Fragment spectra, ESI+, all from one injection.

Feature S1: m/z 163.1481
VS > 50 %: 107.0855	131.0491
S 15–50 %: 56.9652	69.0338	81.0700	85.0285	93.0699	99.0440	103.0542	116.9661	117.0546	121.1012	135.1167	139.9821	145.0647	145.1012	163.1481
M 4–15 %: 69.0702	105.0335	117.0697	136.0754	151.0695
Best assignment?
Best ion formula, uncertain: C12H19+. Retention 124 s.

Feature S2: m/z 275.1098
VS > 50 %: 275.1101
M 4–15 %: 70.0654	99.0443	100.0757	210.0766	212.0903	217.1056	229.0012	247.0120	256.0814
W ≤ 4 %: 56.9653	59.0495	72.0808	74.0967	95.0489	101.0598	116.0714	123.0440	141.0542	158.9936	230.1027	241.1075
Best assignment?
Low-mass fragments fit 123.0440 C7H7O2+, 101.0598 C5H9O2+, 100.0757 C5H10NO+, 99.0443 C5H7O2+, 74.0967 C4H12N+, 72.0808 C4H10N+, 70.0654 C4H8N+, 59.0495 C3H7O+. Commonly read as 70.0654 (proline immonium), though other structures fit. Retention 42 s.

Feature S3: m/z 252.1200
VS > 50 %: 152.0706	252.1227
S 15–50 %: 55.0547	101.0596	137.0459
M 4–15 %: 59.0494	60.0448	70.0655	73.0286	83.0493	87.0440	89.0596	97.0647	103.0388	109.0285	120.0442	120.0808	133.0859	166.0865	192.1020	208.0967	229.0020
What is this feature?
Tentative formulas, best first: C11H19NNaO4+, score 0.16. Low-mass fragments fit 133.0859 C6H13O3+, 103.0388 C4H7O3+, 101.0596 C5H9O2+, 89.0596 C4H9O2+, 87.0440 C4H7O2+, 83.0493 C5H7O+, 73.0286 C3H5O2+, 70.0655 C4H8N+, 60.0448 C2H6NO+, 59.0494 C3H7O+, 55.0547 C4H7+. Retention 41 s.

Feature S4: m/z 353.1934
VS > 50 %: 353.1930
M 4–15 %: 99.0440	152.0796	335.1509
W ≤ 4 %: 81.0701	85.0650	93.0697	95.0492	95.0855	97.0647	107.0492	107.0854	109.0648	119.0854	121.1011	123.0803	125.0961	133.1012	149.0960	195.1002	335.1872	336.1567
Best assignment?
Low-mass fragments fit 133.1012 C10H13+, 125.0961 C8H13O+, 121.1011 C9H13+, 119.0854 C9H11+, 109.0648 C7H9O+, 107.0854 C8H11+, 107.0492 C7H7O+, 99.0440 C5H7O2+, 95.0855 C7H11+, 95.0492 C6H7O+, 93.0697 C7H9+, 85.0650 C5H9O+, 81.0701 C6H9+. Retention 141 s.

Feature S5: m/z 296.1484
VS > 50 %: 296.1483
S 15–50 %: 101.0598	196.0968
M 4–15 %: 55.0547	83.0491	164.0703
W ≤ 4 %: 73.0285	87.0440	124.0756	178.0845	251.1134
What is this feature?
Best ion formula, uncertain: C15H22NO5+. Retention 45 s.
Peaks: 55.0547 C4H7+; 73.0285 C3H5O2+; 83.0491 C5H7O+; 87.0440 C4H7O2+; 101.0598 C5H9O2+; 124.0756 C7H10NO+; 164.0703 C9H10NO2+; 196.0968 C10H14NO3+; 296.1483 C15H22NO5+ precursor

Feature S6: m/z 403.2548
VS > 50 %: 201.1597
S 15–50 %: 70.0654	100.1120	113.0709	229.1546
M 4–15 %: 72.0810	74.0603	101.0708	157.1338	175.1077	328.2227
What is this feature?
Best ion formula, uncertain: C18H35N4O6+. Retention 123 s.
Chance of each structure for C18H34N4O6 [M+H]+: 0.11 CCC(C)C(NC(=O)C(N)C(C)(C)O)C(=O)NC(C(=O)NCC(=O)O)C(C)C (in silico); 0.89 none of these
Peaks: 70.0654 C4H8N+; 72.0810 C4H10N+; 74.0603 C3H8NO+; 100.1120 C6H14N+; 101.0708 C4H9N2O+; 113.0709 C5H9N2O+; 157.1338 C8H17N2O+; 175.1077 C7H15N2O3+; 201.1597 C10H21N2O2+; 229.1546 C11H21N2O3+; 328.2227 C16H30N3O4+ (C2H5NO2 lost)

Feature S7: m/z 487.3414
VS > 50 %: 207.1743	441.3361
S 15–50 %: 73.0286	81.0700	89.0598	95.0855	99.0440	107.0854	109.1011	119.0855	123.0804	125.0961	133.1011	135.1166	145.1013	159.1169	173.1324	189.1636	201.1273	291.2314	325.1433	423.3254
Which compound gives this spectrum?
Likely formula C30H46O5 ([M+H]+, ion C30H47O5+). Retention 179 s.
Peaks: 73.0286 C3H5O2+; 81.0700 C6H9+; 95.0855 C7H11+; 99.0440 C5H7O2+; 107.0854 C8H11+; 109.1011 C8H13+; 119.0855 C9H11+; 123.0804 C8H11O+; 125.0961 C8H13O+; 133.1011 C10H13+; 135.1166 C10H15+; 145.1013 C11H13+; 159.1169 C12H15+; 173.1324 C13H17+; 189.1636 C14H21+; 201.1273 C14H17O+; 207.1743 C14H23O+; 291.2314 C19H31O2+; 423.3254 C29H43O2+ (CH2O2 + H2O lost); 441.3361 C29H45O3+ (CH2O2 lost)

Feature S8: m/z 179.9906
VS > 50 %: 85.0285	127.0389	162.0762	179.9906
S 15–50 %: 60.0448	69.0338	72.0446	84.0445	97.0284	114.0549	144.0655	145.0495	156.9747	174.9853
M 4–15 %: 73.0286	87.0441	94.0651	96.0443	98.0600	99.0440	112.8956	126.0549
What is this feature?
No annotation. Retention 15 s.

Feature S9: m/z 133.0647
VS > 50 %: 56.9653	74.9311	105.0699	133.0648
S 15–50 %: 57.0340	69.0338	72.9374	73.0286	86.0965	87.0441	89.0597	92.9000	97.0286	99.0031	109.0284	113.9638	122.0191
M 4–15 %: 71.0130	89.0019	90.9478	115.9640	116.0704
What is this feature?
Precursor loses CO to 105.0699. Low-mass fragments fit 105.0699 C8H9+, 86.0965 C5H12N+, 69.0338 C4H5O+, 57.0340 C3H5O+. Commonly read as 86.0965 (leucine or isoleucine immonium), though other structures fit. Retention 65 s.

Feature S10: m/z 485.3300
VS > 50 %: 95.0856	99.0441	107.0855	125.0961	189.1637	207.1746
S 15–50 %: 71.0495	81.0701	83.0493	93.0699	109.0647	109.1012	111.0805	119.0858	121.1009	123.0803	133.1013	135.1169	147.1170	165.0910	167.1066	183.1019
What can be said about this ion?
Tentative formulas, best first: C27H49O5S+, score 0.29; C23H49O10+, score 0.18. Low-mass fragments fit 147.1170 C11H15+, 135.1169 C10H15+, 133.1013 C10H13+, 125.0961 C8H13O+, 121.1009 C9H13+, 119.0858 C9H11+, 111.0805 C7H11O+, 109.1012 C8H13+, 107.0855 C8H11+, 99.0441 C5H7O2+, 95.0856 C7H11+, 93.0699 C7H9+, 83.0493 C5H7O+, 81.0701 C6H9+, 71.0495 C4H7O+. Retention 205 s.

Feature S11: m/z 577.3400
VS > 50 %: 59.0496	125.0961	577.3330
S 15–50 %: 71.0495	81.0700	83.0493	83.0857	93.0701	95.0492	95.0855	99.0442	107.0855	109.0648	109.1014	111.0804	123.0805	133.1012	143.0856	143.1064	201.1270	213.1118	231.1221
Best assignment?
Tentative formulas, best first: C29H53O9S+, score 0.65. If C29H53O9S+: fragments: 231.1221 C11H19O5+, 213.1118 C11H17O4+, 201.1270 C14H17O+, 143.1064 C8H15O2+, 143.0856 C11H11+, 133.1012 C10H13+, 125.0961 C8H13O+, 123.0805 C8H11O+, 111.0804 C7H11O+, 109.1014 C8H13+, 109.0648 C7H9O+, 107.0855 C8H11+, 99.0442 C5H7O2+, 95.0855 C7H11+, 95.0492 C6H7O+, 93.0701 C7H9+, 83.0857 C6H11+, 83.0493 C5H7O+, 81.0700 C6H9+, 71.0495 C4H7O+, 59.0496 C3H7O+. Retention 204 s.

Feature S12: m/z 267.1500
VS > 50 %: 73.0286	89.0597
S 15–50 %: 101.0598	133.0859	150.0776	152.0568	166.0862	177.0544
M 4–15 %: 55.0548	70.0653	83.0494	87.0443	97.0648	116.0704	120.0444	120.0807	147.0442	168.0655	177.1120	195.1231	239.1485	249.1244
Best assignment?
Low-mass fragments fit 120.0807 C8H10N+, 116.0704 C5H10NO2+, 97.0648 C6H9O+, 83.0494 C5H7O+, 70.0653 C4H8N+, 55.0548 C4H7+. Retention 31 s.

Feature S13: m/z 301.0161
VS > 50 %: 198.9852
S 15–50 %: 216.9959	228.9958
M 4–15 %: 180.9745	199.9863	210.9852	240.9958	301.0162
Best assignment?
No confident match or formula. Retention 18 s.

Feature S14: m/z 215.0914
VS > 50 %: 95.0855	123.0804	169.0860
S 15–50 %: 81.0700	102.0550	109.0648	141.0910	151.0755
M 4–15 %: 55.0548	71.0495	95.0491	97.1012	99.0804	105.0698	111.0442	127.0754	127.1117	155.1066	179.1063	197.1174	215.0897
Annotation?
Likely formula C10H14O5 ([M+H]+, ion C10H15O5+). Retention 106 s.
Peaks: 55.0548 C4H7+; 71.0495 C4H7O+; 81.0700 C6H9+; 95.0491 C6H7O+; 95.0855 C7H11+; 97.1012 C7H13+; 99.0804 C6H11O+; 105.0698 C8H9+; 109.0648 C7H9O+; 111.0442 C6H7O2+; 123.0804 C8H11O+ (C2H4O4 lost); 127.0754 C7H11O2+ (C3H4O3 lost); 127.1117 C8H15O+ (C2O4 lost); 141.0910 C8H13O2+ (C2H2O3 lost); 151.0755 C9H11O2+ (CH2O2 + H2O lost); 169.0860 C9H13O3+ (CH2O2 lost); 215.0897 C10H15O5+ precursor

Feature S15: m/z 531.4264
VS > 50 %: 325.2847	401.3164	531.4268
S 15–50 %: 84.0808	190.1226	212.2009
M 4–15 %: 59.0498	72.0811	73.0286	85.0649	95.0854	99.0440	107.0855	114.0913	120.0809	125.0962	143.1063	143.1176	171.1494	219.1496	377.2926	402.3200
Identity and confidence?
Likely formula C31H54N4O3 ([M+H]+, ion C31H55N4O3+). Retention 205 s.
Peaks: 59.0498 C3H7O+; 72.0811 C4H10N+; 73.0286 C3H5O2+; 84.0808 C5H10N+; 85.0649 C5H9O+; 95.0854 C7H11+; 99.0440 C5H7O2+; 107.0855 C8H11+; 114.0913 C6H12NO+; 120.0809 C8H10N+; 125.0962 C8H13O+; 143.1063 C8H15O2+; 143.1176 C7H15N2O+; 171.1494 C9H19N2O+; 190.1226 C12H16NO+; 212.2009 C13H26NO+; 219.1496 C13H19N2O+; 325.2847 C19H37N2O2+; 401.3164 C25H41N2O2+; 531.4268 C31H55N4O3+ precursor

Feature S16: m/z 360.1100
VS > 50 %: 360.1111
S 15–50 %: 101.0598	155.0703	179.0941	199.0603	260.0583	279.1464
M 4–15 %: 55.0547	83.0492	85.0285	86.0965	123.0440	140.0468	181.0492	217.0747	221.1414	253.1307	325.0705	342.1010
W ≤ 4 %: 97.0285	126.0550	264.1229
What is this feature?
Tentative formulas, best first: C15H22NO7S+, score 0.84. Top candidate: [M+H]+ of C15H21NO7S. If C15H22NO7S+: main product ions: 342.1010 C15H20NO6S+, 264.1229 C14H18NO4+, 260.0583 C10H14NO5S+, 199.0603 C9H11O5+, 181.0492 C9H9O4+, 155.0703 C8H11O3+, 126.0550 C6H8NO2+, 123.0440 C7H7O2+, 101.0598 C5H9O2+, 97.0285 C5H5O2+, 86.0965 C5H12N+, 85.0285 C4H5O2+, 83.0492 C5H7O+, 55.0547 C4H7+. Precursor loses H2O to 342.1010. Retention 57 s.

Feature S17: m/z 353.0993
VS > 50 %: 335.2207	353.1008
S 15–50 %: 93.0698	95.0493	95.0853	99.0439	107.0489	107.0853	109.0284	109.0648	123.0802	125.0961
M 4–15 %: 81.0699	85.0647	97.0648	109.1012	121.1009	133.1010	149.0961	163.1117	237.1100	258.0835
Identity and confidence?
Low-mass fragments fit 163.1117 C11H15O+, 149.0961 C10H13O+, 133.1010 C10H13+, 125.0961 C8H13O+, 121.1009 C9H13+, 109.1012 C8H13+, 109.0648 C7H9O+, 109.0284 C6H5O2+, 107.0853 C8H11+, 97.0648 C6H9O+, 95.0853 C7H11+, 95.0493 C6H7O+, 93.0698 C7H9+, 85.0647 C5H9O+, 81.0699 C6H9+. Retention 143 s.

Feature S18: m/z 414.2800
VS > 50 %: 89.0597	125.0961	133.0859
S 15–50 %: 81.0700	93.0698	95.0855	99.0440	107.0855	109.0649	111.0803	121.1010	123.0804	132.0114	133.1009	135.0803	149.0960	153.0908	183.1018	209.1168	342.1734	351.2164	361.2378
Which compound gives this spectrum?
Low-mass fragments fit 133.1009 C10H13+, 133.0859 C6H13O3+, 125.0961 C8H13O+, 123.0804 C8H11O+, 121.1010 C9H13+, 109.0649 C7H9O+, 107.0855 C8H11+, 99.0440 C5H7O2+, 95.0855 C7H11+, 93.0698 C7H9+, 89.0597 C4H9O2+, 81.0700 C6H9+. Commonly read as 133.0859 (polyethylene glycol unit), 89.0597 (polyethylene glycol unit), though other structures fit. Retention 178 s.

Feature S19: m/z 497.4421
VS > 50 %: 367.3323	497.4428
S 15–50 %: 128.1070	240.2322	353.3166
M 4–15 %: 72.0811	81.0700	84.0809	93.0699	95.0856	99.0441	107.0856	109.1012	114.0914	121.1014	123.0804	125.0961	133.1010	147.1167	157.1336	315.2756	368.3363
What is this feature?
Best ion formula, uncertain: C28H57N4O3+. Retention 209 s.
Peaks: 72.0811 C4H10N+; 81.0700 C6H9+; 84.0809 C5H10N+; 93.0699 C7H9+; 95.0856 C7H11+; 99.0441 C5H7O2+; 107.0856 C8H11+; 109.1012 C8H13+; 114.0914 C6H12NO+; 121.1014 C9H13+; 123.0804 C8H11O+; 125.0961 C8H13O+; 128.1070 C7H14NO+; 133.1010 C10H13+; 147.1167 C11H15+; 157.1336 C8H17N2O+; 240.2322 C15H30NO+; 315.2756 C16H35N4O2+; 353.3166 C21H41N2O2+; 367.3323 C22H43N2O2+; 497.4428 C28H57N4O3+ precursor

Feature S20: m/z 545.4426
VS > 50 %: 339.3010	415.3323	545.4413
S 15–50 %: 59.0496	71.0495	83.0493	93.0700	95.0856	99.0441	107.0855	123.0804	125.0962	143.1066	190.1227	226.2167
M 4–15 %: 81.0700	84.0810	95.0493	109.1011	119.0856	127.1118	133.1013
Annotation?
Best ion formula, uncertain: C32H57N4O3+. Another ion of the same compound would help confirm this. Retention 216 s.
Peaks: 59.0496 C3H7O+; 71.0495 C4H7O+; 81.0700 C6H9+; 83.0493 C5H7O+; 84.0810 C5H10N+; 93.0700 C7H9+; 95.0493 C6H7O+; 95.0856 C7H11+; 99.0441 C5H7O2+; 107.0855 C8H11+; 109.1011 C8H13+; 119.0856 C9H11+; 123.0804 C8H11O+; 125.0962 C8H13O+; 127.1118 C8H15O+; 133.1013 C10H13+; 143.1066 C8H15O2+; 190.1227 C12H16NO+; 226.2167 C14H28NO+; 339.3010 C20H39N2O2+; 415.3323 C26H43N2O2+; 545.4413 C32H57N4O3+ precursor

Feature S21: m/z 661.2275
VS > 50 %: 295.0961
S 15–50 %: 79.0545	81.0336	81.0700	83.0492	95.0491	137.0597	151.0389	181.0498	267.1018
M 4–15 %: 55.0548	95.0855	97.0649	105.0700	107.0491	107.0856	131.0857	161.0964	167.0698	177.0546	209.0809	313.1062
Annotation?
Best ion formula, uncertain: C36H37O12+. Retention 146 s.
Peaks: 55.0548 C4H7+; 79.0545 C6H7+; 81.0336 C5H5O+; 81.0700 C6H9+; 83.0492 C5H7O+; 95.0491 C6H7O+; 95.0855 C7H11+; 97.0649 C6H9O+; 105.0700 C8H9+; 107.0491 C7H7O+; 107.0856 C8H11+; 131.0857 C10H11+; 137.0597 C8H9O2+; 151.0389 C8H7O3+; 161.0964 C11H13O+; 167.0698 C9H11O3+; 177.0546 C10H9O3+; 181.0498 C9H9O4+; 209.0809 C11H13O4+; 267.1018 C17H15O3+; 295.0961 C18H15O4+; 313.1062 C18H17O5+

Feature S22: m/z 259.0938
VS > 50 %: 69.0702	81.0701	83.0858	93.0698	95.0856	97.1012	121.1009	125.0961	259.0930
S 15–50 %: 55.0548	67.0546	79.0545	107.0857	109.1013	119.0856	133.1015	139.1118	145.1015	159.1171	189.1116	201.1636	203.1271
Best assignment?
Likely formula C13H16O4 ([M+Na]+, ion C13H16NaO4+). Retention 196 s.
Peaks: 55.0548 C4H7+; 67.0546 C5H7+; 69.0702 C5H9+; 79.0545 C6H7+; 81.0701 C6H9+; 83.0858 C6H11+; 93.0698 C7H9+; 95.0856 C7H11+; 97.1012 C7H13+; 107.0857 C8H11+; 109.1013 C8H13+; 119.0856 C9H11+; 121.1009 C9H13+; 125.0961 C8H13O+; 133.1015 C10H13+; 139.1118 C9H15O+; 145.1015 C11H13+; 259.0930 C13H16NaO4+ precursor

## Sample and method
Source given for the study: environmental samples
Acquired on: Q Exactive
Preparation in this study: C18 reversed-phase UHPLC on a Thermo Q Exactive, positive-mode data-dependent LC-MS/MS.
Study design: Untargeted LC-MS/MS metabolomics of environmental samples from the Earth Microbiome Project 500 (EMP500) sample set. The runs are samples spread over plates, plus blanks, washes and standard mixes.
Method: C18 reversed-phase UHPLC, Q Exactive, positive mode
Data set: EMP 500 Metabolomics
Repository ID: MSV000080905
